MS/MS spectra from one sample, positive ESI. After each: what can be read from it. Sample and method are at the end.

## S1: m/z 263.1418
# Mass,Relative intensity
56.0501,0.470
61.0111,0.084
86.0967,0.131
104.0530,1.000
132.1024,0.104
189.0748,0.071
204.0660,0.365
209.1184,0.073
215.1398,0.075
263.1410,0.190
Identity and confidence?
Ion C11H23N2O3S+, likely [M+H]+ of C11H22N2O3S; structure open. RT = 115 s.
Chance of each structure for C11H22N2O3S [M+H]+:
  Met-Leu, CSCCC(N)C(=O)NC(CC(C)C)C(=O)O, p=30%
  methionylisoleucine, CCC(C)C(NC(=O)C(N)CCSC)C(=O)O, p=17%
  none of these, p=53%
Peak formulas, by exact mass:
  263.1410 C11H23N2O3S+ (precursor)
  215.1398 C10H19N2O3+ (CH4S lost)
  132.1024 C6H14NO2+
  104.0530 C4H10NS+
  86.0967 C5H12N+
  61.0111 C2H5S+
  56.0501 C3H6N+

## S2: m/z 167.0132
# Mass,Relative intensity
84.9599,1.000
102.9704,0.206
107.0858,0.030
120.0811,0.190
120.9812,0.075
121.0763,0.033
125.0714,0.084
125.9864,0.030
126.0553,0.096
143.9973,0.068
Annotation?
Probably not a sample metabolite as such: calcium adduct ion, CaC5H7N2O2+. RT = 118 s

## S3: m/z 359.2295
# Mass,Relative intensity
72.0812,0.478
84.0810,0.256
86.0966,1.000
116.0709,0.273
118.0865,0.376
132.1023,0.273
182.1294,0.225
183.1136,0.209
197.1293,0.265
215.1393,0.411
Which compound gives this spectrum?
Tentatively Gln-Val-Leu, CC(C)CC(NC(=O)C(NC(=O)C(N)CCC(N)=O)C(C)C)C(=O)O or a related isomer (C16H30N4O5, [M+H]+). RT = 118 s.
Chance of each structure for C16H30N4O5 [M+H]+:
  Gln-Val-Leu, CC(C)CC(NC(=O)C(NC(=O)C(N)CCC(N)=O)C(C)C)C(=O)O, p=33%
  Gln-Val-Ile, CCC(C)C(NC(=O)C(NC(=O)C(N)CCC(N)=O)C(C)C)C(=O)O, p=12%
  none of these, p=55%
Peak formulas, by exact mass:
  215.1393 C10H19N2O3+
  197.1293 C10H17N2O2+
  183.1136 C9H15N2O2+
  182.1294 C9H16N3O+
  132.1023 C6H14NO2+
  118.0865 C5H12NO2+
  116.0709 C5H10NO2+
  86.0966 C5H12N+
  84.0810 C5H10N+
  72.0812 C4H10N+

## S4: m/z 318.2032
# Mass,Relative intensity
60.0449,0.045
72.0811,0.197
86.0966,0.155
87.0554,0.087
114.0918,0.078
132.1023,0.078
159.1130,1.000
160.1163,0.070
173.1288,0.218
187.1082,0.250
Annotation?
Tentatively Ser-Val-Leu, CC(C)CC(NC(=O)C(NC(=O)C(N)CO)C(C)C)C(=O)O or a related isomer (C14H27N3O5, [M+H]+). RT = 121 s.
Chance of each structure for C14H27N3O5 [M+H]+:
  Ser-Val-Ile, CCC(C)C(NC(=O)C(NC(=O)C(N)CO)C(C)C)C(=O)O, p=20%
  Ser-Val-Leu, CC(C)CC(NC(=O)C(NC(=O)C(N)CO)C(C)C)C(=O)O, p=15%
  Ser-Leu-Val, CC(C)CC(NC(=O)C(N)CO)C(=O)NC(C(=O)O)C(C)C, p=7%
  none of these, p=58%
Peak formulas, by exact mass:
  187.1082 C8H15N2O3+
  173.1288 C8H17N2O2+
  159.1130 C7H15N2O2+
  132.1023 C6H14NO2+
  114.0918 C6H12NO+
  87.0554 C3H7N2O+
  86.0966 C5H12N+
  72.0811 C4H10N+
  60.0449 C2H6NO+

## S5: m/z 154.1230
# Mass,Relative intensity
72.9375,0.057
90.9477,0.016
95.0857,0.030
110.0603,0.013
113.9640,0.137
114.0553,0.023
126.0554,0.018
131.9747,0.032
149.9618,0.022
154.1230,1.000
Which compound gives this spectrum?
Best ion formula, uncertain: C9H16NO+. RT = 122 s

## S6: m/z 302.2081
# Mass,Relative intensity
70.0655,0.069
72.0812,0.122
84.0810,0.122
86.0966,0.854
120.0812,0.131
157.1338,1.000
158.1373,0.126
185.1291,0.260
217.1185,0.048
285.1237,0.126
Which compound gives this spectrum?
Tentatively Ala-Ile-Val, CCC(C)C(NC(=O)C(C)N)C(=O)NC(C(=O)O)C(C)C or a related isomer (C14H27N3O4, [M+H]+). RT = 123 s.
Chance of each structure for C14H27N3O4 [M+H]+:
  Ala-Ile-Val, CCC(C)C(NC(=O)C(C)N)C(=O)NC(C(=O)O)C(C)C, p=55%
  Ala-Leu-Val, CC(C)CC(NC(=O)C(C)N)C(=O)NC(C(=O)O)C(C)C, p=6%
  none of these, p=39%
Peak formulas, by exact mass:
  217.1185 C9H17N2O4+ (C5H11N lost)
  185.1291 C9H17N2O2+
  157.1338 C8H17N2O+
  120.0812 C8H10N+
  86.0966 C5H12N+
  84.0810 C5H10N+
  72.0812 C4H10N+
  70.0655 C4H8N+

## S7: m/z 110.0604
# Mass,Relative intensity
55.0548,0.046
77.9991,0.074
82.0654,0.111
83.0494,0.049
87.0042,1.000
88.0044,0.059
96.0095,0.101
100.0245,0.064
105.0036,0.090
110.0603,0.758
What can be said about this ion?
The ion is C6H8NO+. A better scan would help confirm this. Much of the strong signal is not assigned to this ion. RT = 124 s

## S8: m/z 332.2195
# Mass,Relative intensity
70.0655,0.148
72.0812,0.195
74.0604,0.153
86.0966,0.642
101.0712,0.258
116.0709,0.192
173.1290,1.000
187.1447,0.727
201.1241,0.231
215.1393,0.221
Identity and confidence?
Ion C15H30N3O5+, likely [M+H]+ of C15H29N3O5; structure open. RT = 127 s.
Chance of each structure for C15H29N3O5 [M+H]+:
  Thr-Val-Leu, CC(C)CC(NC(=O)C(NC(=O)C(N)C(C)O)C(C)C)C(=O)O, p=20%
  Thr-Val-Ile, CCC(C)C(NC(=O)C(NC(=O)C(N)C(C)O)C(C)C)C(=O)O, p=14%
  none of these, p=66%
Peak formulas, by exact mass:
  215.1393 C10H19N2O3+
  201.1241 C9H17N2O3+
  187.1447 C9H19N2O2+
  173.1290 C8H17N2O2+
  116.0709 C5H10NO2+
  101.0712 C4H9N2O+
  86.0966 C5H12N+
  74.0604 C3H8NO+
  72.0812 C4H10N+
  70.0655 C4H8N+

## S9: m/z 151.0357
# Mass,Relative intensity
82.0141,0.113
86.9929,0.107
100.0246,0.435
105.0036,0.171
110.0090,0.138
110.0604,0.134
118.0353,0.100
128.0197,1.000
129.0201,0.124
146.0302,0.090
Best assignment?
Probably not a sample metabolite as such: magnesium adduct ion, MgC5H7N2O2+. RT = 127 s

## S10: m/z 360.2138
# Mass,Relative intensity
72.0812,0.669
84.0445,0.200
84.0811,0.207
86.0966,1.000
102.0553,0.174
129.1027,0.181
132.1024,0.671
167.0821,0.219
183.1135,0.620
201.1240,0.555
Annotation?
Tentatively Glu-Val-Leu, CC(C)CC(NC(=O)C(NC(=O)C(N)CCC(=O)O)C(C)C)C(=O)O or a related isomer (C16H29N3O6, [M+H]+). RT = 130 s.
Chance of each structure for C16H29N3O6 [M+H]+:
  Glu-Val-Leu, CC(C)CC(NC(=O)C(NC(=O)C(N)CCC(=O)O)C(C)C)C(=O)O, p=36%
  Glu-Val-Ile, CCC(C)C(NC(=O)C(NC(=O)C(N)CCC(=O)O)C(C)C)C(=O)O, p=5%
  none of these, p=59%
Peak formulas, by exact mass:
  201.1240 C9H17N2O3+
  183.1135 C9H15N2O2+
  167.0821 C8H11N2O2+
  132.1024 C6H14NO2+
  129.1027 C6H13N2O+
  102.0553 C4H8NO2+
  86.0966 C5H12N+
  84.0811 C5H10N+
  84.0445 C4H6NO+
  72.0812 C4H10N+

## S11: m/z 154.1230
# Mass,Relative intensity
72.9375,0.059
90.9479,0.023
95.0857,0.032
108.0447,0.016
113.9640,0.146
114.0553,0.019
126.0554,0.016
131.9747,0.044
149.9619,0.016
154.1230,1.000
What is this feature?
Best ion formula, uncertain: C9H16NO+. RT = 133 s

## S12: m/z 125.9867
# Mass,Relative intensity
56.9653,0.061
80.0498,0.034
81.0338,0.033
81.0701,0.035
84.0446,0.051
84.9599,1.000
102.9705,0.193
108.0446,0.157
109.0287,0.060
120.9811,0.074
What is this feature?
Probably not a sample metabolite as such: calcium adduct ion, CaC3H4NO2+. RT = 133 s

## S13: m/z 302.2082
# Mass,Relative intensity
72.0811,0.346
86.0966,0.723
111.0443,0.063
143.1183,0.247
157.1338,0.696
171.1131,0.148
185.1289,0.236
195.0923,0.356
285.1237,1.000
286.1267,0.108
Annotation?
Ion C14H28N3O4+, likely [M+H]+ of C14H27N3O4; structure open. RT = 134 s.
Peak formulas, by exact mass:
  185.1289 C9H17N2O2+
  171.1131 C8H15N2O2+
  157.1338 C8H17N2O+
  143.1183 C7H15N2O+
  111.0443 C6H7O2+
  86.0966 C5H12N+
  72.0811 C4H10N+

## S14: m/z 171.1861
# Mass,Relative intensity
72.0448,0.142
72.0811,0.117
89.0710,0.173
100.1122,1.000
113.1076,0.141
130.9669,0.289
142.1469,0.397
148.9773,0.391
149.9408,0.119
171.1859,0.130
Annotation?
Ion C10H23N2+, likely [M+H]+ of C10H22N2; structure open. RT = 134 s.
Peak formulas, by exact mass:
  171.1859 C10H23N2+ (precursor)
  113.1076 C6H13N2+ (C4H10 lost)
  100.1122 C6H14N+ (C4H9N lost)
  72.0811 C4H10N+ (C6H13N lost)

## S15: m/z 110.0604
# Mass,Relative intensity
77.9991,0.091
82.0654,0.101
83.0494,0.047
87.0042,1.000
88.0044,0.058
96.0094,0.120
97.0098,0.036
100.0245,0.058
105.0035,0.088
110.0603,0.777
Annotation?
The ion is C6H8NO+. A better scan would help confirm this. Much of the strong signal is not assigned to this ion. RT = 135 s

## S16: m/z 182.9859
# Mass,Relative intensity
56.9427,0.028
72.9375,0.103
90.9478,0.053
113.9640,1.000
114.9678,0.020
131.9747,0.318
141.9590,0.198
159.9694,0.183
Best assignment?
Likely inorganic or metal-containing ion. RT = 136 s

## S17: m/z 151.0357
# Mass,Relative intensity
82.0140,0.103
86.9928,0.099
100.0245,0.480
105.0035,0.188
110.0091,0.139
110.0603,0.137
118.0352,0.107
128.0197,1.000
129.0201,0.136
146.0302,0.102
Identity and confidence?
Probably not a sample metabolite as such: magnesium adduct ion, MgC5H7N2O2+. RT = 138 s

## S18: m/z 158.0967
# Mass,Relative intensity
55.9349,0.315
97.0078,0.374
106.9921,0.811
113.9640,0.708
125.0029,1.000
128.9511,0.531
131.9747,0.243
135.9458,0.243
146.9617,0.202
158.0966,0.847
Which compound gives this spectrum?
The ion is C11H12N+. A better scan would help confirm this. Much of the strong signal is not assigned to this ion. RT = 140 s

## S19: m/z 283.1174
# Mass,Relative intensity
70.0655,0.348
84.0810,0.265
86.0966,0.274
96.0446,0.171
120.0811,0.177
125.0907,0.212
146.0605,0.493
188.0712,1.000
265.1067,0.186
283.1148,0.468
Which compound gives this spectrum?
Mass differences fit H2O to 265.1067. Small ions: 120.0811 C8H10N+, 96.0446 C5H6NO+, 86.0966 C5H12N+, 84.0810 C5H10N+, 70.0655 C4H8N+. No confident formula. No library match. RT = 143 s

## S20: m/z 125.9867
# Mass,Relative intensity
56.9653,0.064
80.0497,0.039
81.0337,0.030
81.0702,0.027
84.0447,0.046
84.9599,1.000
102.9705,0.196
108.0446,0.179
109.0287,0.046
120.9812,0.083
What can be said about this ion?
Probably not a sample metabolite as such: calcium adduct ion, CaC3H4NO2+. RT = 148 s

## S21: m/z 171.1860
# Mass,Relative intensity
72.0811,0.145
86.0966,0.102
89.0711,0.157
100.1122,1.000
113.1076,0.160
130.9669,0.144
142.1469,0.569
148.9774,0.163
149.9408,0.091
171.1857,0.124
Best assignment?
Ion C10H23N2+, likely [M+H]+ of C10H22N2; structure open. RT = 151 s.
Chance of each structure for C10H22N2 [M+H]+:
  N,N,N',N'-tetraethylethene-1,2-diamine, CCN(C=CN(CC)CC)CC, p=17%
  none of these, p=83%
Peak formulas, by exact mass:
  171.1857 C10H23N2+ (precursor)
  113.1076 C6H13N2+ (C4H10 lost)
  100.1122 C6H14N+ (C4H9N lost)
  86.0966 C5H12N+ (C5H11N lost)
  72.0811 C4H10N+ (C6H13N lost)

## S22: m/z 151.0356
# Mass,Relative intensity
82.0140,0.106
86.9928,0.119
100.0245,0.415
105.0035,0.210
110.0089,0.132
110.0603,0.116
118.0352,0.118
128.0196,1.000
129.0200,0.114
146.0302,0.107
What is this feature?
Probably not a sample metabolite as such: magnesium adduct ion, MgC5H7N2O2+. RT = 152 s

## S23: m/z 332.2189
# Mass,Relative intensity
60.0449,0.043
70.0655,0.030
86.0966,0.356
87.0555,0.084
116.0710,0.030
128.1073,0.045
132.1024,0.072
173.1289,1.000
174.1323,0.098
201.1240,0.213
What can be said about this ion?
Tentatively Ser-Ile-Leu, CCC(C)C(NC(=O)C(N)CO)C(=O)NC(CC(C)C)C(=O)O or a related isomer (C15H29N3O5, [M+H]+). RT = 153 s.
Chance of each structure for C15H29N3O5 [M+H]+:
  Ser-Ile-Ile, CCC(C)C(NC(=O)C(NC(=O)C(N)CO)C(C)CC)C(=O)O, p=16%
  Ser-Ile-Leu, CCC(C)C(NC(=O)C(N)CO)C(=O)NC(CC(C)C)C(=O)O, p=10%
  Ser-Leu-Leu, CC(C)CC(NC(=O)C(CC(C)C)NC(=O)C(N)CO)C(=O)O, p=4%
  Ser-Leu-Ile, CCC(C)C(NC(=O)C(CC(C)C)NC(=O)C(N)CO)C(=O)O, p=4%
  none of these, p=66%
Peak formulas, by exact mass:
  201.1240 C9H17N2O3+
  173.1289 C8H17N2O2+
  132.1024 C6H14NO2+
  128.1073 C7H14NO+
  87.0555 C3H7N2O+
  86.0966 C5H12N+
  60.0449 C2H6NO+

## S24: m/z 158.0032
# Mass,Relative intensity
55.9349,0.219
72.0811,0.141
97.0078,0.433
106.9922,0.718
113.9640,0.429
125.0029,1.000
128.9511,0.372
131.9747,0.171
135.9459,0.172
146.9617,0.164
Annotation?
No confident formula. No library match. RT = 154 s

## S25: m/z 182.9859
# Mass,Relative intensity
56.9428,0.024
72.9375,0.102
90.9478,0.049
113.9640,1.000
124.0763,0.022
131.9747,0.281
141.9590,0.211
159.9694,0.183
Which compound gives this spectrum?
Likely inorganic or metal-containing ion. RT = 157 s

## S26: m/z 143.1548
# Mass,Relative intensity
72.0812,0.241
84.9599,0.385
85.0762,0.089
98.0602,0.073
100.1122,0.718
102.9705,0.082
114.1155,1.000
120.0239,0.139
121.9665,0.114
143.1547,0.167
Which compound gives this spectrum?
Ion C8H19N2+, likely [M+H]+ of C8H18N2; structure open. RT = 160 s.
Peak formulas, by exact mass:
  143.1547 C8H19N2+ (precursor)
  100.1122 C6H14N+ (C2H5N lost)
  85.0762 C4H9N2+ (C4H10 lost)
  72.0812 C4H10N+ (C4H9N lost)

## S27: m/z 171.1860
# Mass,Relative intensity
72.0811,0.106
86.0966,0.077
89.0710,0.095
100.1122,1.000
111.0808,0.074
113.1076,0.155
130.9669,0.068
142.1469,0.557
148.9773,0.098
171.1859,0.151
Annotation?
Ion C10H23N2+, likely [M+H]+ of C10H22N2; structure open. RT = 162 s.
Chance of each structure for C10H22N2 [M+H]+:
  N,N,N',N'-tetraethylethene-1,2-diamine, CCN(C=CN(CC)CC)CC, p=17%
  none of these, p=83%
Peak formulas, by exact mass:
  171.1859 C10H23N2+ (precursor)
  113.1076 C6H13N2+ (C4H10 lost)
  100.1122 C6H14N+ (C4H9N lost)
  86.0966 C5H12N+ (C5H11N lost)
  72.0811 C4H10N+ (C6H13N lost)

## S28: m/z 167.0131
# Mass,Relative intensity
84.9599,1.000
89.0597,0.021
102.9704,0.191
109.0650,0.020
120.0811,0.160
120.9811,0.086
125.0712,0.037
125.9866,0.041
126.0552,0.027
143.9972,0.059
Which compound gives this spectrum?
Probably not a sample metabolite as such: calcium adduct ion, CaC5H7N2O2+. RT = 169 s

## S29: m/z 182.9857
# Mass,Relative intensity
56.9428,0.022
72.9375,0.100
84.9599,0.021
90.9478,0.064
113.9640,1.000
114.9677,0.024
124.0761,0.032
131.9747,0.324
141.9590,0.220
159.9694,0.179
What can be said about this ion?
Likely inorganic or metal-containing ion. RT = 170 s

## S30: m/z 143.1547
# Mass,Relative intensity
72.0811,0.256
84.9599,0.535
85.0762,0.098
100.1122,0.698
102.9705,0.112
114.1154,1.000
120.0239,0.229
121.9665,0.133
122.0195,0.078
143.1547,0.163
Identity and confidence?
Ion C8H19N2+, likely [M+H]+ of C8H18N2; structure open. RT = 171 s.
Peak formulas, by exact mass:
  143.1547 C8H19N2+ (precursor)
  100.1122 C6H14N+ (C2H5N lost)
  85.0762 C4H9N2+ (C4H10 lost)
  72.0811 C4H10N+ (C4H9N lost)

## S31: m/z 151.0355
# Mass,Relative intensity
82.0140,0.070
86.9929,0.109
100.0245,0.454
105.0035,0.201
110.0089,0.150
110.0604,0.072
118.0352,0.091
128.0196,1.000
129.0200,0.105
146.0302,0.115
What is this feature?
Probably not a sample metabolite as such: magnesium adduct ion, MgC5H7N2O2+. RT = 172 s

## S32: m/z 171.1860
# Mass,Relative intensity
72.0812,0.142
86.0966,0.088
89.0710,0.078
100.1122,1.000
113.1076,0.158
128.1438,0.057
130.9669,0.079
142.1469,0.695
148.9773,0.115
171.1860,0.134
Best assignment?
Ion C10H23N2+, likely [M+H]+ of C10H22N2; structure open. RT = 173 s.
Chance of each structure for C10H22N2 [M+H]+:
  N,N,N',N'-tetraethylethene-1,2-diamine, CCN(C=CN(CC)CC)CC, p=17%
  none of these, p=83%
Peak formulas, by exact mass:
  171.1860 C10H23N2+ (precursor)
  128.1438 C8H18N+ (C2H5N lost)
  113.1076 C6H13N2+ (C4H10 lost)
  100.1122 C6H14N+ (C4H9N lost)
  86.0966 C5H12N+ (C5H11N lost)
  72.0812 C4H10N+ (C6H13N lost)

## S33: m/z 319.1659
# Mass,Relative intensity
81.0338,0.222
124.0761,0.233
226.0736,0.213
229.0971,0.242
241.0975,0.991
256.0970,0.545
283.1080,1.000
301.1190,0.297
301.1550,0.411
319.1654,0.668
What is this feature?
Ion C17H23N2O4+, likely [M+H]+ of C17H22N2O4; structure open. A better scan would help confirm this. RT = 175 s.
Chance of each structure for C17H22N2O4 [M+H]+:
  CCc1c(Cc2[nH]c(C(=O)O)c(C)c2CC)[nH]c(C(=O)O)c1C, p=12%
  none of these, p=88%
Peak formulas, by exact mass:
  319.1654 C17H23N2O4+ (precursor)
  301.1550 C17H21N2O3+ (H2O lost)
  256.0970 C15H14NO3+ (C2H9NO lost)
  241.0975 C14H13N2O2+ (C3H10O2 lost)
  229.0971 C13H13N2O2+ (C4H10O2 lost)
  124.0761 C7H10NO+
  81.0338 C5H5O+

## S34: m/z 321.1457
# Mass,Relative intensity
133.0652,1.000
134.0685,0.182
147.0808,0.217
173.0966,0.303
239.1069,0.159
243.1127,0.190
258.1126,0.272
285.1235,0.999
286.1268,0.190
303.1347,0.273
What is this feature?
Mass differences fit H2O to 303.1347. Formula candidates: C16H21N2O5+, score 0.81. If right, neutral C16H20N2O5, [M+H]+. If C16H21N2O5+: assigned ions: 303.1347 C16H19N2O4+, 285.1235 C16H17N2O3+, 258.1126 C15H16NO3+, 243.1127 C14H15N2O2+, 173.0966 C12H13O+, 147.0808 C10H11O+, 133.0652 C9H9O+. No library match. RT = 180 s

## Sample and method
Source: Homo sapiens
Mass spectrometer: Q Exactive
Preparation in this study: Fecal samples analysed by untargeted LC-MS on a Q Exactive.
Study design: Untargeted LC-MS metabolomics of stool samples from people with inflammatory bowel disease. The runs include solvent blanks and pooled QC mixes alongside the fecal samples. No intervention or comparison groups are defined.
Clinical group: inflammatory bowel disease
Material: feces
Project: IBD Stool Samples Metabolomics
